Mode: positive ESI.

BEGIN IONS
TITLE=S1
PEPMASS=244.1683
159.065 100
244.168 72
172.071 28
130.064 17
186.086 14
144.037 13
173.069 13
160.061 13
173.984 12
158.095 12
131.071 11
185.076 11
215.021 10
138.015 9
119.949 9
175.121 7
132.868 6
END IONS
Ion formula probably C16H22NO+. Much of the strong signal is not assigned to this ion. Retention time: 5.4 min.

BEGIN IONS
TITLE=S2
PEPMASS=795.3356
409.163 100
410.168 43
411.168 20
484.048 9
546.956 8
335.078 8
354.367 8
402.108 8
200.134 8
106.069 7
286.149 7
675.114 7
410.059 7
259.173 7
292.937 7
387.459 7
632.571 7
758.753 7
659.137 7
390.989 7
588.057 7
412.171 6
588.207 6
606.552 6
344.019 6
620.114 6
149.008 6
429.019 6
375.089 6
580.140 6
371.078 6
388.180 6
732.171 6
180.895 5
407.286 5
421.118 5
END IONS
Ion formula probably C44H52NaO12+. Another ion of the same compound would help confirm this. (p = 0.71). Retention time: 5.6 min.
Assigned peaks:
371.078: C19H15O8+
335.078: C16H15O8+
149.008: C4H5O6+

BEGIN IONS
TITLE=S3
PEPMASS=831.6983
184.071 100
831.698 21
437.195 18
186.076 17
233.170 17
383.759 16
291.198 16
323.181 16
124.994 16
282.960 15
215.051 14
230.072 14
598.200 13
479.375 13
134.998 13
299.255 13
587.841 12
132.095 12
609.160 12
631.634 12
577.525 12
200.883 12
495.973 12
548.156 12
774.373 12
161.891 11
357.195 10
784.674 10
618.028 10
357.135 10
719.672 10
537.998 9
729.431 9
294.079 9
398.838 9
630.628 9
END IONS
Ion formula probably C47H96N2O7P+. This scan alone may not settle the call. Retention time: 6.3 min.

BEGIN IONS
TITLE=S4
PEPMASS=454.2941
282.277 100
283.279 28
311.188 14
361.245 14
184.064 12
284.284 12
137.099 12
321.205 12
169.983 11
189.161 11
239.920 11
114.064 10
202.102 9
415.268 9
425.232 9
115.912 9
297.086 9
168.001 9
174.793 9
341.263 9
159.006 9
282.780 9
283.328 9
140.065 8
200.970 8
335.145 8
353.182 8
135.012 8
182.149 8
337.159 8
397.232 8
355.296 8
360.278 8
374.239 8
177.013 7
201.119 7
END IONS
Tentatively GPNAE 16:0, CCCCCCCCCCCCCCCC(=O)NCCOP(=O)(O)OCC(O)CO or a related isomer (C21H44NO7P, [M+H]+). (p = 0.54). Retention time: 6.4 min.
Ranked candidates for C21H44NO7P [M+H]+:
GPNAE 16:0, CCCCCCCCCCCCCCCC(=O)NCCOP(=O)(O)OCC(O)CO: 54%
other: 46%
Assigned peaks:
397.232: C18H38O7P+ (loss of C3H7N)
321.205: C19H29O4+
282.277: C18H36NO+

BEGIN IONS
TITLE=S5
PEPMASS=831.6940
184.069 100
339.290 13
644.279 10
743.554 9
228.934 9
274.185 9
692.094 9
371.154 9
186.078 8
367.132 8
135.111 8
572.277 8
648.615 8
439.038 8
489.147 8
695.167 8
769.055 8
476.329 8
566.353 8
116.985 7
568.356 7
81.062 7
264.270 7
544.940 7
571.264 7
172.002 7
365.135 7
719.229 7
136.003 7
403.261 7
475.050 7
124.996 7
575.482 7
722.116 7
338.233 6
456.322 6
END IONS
Ion formula probably C47H96N2O7P+. Retention time: 6.7 min.

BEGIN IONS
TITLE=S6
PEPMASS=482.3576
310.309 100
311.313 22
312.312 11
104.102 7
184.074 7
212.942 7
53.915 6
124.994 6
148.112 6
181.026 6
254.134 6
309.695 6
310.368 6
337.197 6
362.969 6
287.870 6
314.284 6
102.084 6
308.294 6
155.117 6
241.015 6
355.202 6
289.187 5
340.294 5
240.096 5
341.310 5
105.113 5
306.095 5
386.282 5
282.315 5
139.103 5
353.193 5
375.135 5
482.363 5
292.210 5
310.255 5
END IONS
Fragments with one fitting formula: 148.112 C10H14N+, 105.113 C3H13N4+. No formula scored well. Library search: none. Retention time: 7.1 min.

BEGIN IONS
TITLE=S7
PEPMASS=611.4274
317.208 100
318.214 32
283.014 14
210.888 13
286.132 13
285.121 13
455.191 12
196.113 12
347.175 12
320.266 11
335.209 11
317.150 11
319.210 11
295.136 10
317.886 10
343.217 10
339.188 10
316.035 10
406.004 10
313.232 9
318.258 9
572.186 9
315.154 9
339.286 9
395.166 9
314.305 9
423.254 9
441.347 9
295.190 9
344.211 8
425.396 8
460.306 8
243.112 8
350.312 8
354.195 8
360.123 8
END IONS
Ion formula probably C36H60NaO6+. This scan alone may not settle the call. (p = 0.77). Retention time: 7.3 min.
Assigned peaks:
441.347: C33H45+
425.396: C27H53O3+
319.210: C16H31O6+
315.154: C17H24NaO4+
313.232: C16H34NaO4+
295.190: C17H27O4+

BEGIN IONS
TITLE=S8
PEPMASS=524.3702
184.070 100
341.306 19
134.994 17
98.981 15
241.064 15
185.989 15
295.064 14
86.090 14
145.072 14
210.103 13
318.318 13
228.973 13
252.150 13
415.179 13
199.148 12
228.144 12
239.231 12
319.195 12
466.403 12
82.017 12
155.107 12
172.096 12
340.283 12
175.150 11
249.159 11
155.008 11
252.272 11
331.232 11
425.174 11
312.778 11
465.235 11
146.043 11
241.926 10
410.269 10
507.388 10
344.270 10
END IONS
Ion formula probably C26H55NO7P+. Retention time: 7.3 min.

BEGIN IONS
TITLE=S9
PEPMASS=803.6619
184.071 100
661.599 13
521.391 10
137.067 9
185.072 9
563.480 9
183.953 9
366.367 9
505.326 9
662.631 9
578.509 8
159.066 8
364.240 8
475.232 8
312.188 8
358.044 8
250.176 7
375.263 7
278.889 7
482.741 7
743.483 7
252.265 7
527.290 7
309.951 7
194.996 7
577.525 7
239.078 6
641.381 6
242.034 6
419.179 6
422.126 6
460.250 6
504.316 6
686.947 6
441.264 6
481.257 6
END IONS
Ion formula probably C45H92N2O7P+. Retention time: 7.3 min.

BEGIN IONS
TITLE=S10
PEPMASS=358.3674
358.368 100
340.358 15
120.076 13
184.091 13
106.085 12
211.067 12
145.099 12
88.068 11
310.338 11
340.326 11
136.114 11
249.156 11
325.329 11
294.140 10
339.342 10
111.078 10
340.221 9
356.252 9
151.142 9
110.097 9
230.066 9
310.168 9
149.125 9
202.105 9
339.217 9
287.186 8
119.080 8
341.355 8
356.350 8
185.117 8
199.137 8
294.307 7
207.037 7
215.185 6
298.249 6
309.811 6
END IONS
Ion formula probably C22H48NO2+. Much of the strong signal is not assigned to this ion. Retention time: 7.7 min.

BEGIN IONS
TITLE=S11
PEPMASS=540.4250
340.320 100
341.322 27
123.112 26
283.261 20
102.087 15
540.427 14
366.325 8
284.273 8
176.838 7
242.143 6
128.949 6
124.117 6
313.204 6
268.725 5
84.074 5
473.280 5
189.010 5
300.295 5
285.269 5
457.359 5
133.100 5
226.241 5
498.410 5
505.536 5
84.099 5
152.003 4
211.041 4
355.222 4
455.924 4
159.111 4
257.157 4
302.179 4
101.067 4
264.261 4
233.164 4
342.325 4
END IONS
Ion formula probably C31H58NO6+. (p = 0.88). Retention time: 7.8 min.
Assigned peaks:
540.427: C31H58NO6+ precursor
498.410: C29H56NO5+ (loss of C2H2O)
340.320: C21H42NO2+
283.261: C18H35O2+
133.100: C10H13+

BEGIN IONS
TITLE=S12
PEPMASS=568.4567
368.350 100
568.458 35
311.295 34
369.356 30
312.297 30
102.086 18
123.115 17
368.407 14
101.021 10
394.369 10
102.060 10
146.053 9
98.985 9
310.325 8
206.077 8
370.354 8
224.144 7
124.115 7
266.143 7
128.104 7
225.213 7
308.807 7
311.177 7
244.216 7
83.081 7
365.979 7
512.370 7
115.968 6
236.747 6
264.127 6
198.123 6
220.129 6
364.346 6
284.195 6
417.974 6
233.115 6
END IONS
Ion formula probably C33H62NO6+. This scan alone may not settle the call. (p = 0.80). Retention time: 8.5 min.
Assigned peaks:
568.458: C33H62NO6+ precursor
394.369: C25H48NO2+
368.350: C23H46NO2+
311.295: C20H39O2+
233.115: C14H17O3+
224.144: C16H18N+

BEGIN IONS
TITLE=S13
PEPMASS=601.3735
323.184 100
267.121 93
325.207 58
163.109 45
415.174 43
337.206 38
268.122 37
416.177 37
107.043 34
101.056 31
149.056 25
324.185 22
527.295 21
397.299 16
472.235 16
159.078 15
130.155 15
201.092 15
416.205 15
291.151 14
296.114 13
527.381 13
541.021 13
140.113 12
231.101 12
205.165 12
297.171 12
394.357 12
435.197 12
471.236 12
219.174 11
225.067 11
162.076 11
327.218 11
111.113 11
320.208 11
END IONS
Ion formula probably C35H53O8+. This scan alone may not settle the call. Much of the strong signal is not assigned to this ion. Retention time: 8.5 min.

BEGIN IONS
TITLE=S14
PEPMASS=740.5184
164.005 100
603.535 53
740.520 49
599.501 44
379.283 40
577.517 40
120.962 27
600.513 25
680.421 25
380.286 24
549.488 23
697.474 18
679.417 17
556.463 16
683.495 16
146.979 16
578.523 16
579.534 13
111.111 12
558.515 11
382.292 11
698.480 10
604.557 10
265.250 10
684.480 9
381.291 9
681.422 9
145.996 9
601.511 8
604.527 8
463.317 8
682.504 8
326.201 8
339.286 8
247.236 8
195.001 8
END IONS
Ion formula probably C39H76NNaO8P+. (p = 0.74). Retention time: 8.5 min.
Assigned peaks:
740.520: C39H76NNaO8P+ precursor
697.474: C37H71NaO8P+ (loss of C2H5N)
599.501: C37H68NaO4+
549.488: C35H65O4+
195.001: C3H9NaO6P+
145.996: C2H6NNaO3P+

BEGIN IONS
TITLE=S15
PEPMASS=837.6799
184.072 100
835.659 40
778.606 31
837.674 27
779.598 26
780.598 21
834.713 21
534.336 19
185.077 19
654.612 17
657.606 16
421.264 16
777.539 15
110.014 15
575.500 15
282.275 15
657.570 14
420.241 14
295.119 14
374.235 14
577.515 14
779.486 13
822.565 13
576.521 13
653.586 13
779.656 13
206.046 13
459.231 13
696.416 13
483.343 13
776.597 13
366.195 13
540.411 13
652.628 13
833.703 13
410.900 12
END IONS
A weak lead: SM 44:4;O2, C49H93N2O6P, [M+H]+. This scan alone may not settle the call. (p = 0.64). Retention time: 8.6 min.
Assigned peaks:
837.674: C49H94N2O6P+ precursor
779.598: C45H84N2O6P+ (loss of C4H10)
778.606: C46H85NO6P+ (loss of C3H9N)
184.072: C5H15NO4P+

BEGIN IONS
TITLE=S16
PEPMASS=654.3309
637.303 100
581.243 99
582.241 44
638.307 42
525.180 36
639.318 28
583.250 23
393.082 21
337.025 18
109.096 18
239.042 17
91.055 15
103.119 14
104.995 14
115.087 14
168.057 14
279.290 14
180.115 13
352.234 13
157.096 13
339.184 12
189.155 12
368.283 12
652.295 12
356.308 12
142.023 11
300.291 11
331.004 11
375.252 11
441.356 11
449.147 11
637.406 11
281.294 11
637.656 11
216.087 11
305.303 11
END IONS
Ion formula probably C33H54NO8P2+. The call may need more than this one scan. (p = 0.69). Retention time: 8.7 min.
Assigned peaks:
637.303: C33H51O8P2+ (loss of NH3)
582.241: C28H42NO8P2+ (loss of C5H12)
581.243: C29H43O8P2+ (loss of C4H11N)
525.180: C25H35O8P2+
449.147: C19H31O8P2+
441.356: C26H49O5+
393.082: C15H23O8P2+
375.252: C23H35O4+
300.291: C18H38NO2+
216.087: C9H14NO5+
91.055: C7H7+

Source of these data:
Study organism: Homo sapiens
Mass spectrometer: maXis
Preparation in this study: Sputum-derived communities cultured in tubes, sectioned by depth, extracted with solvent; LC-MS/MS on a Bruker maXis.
Treatment: untreated
Material: sputum culture section
Study: 3D WinCF Tubes
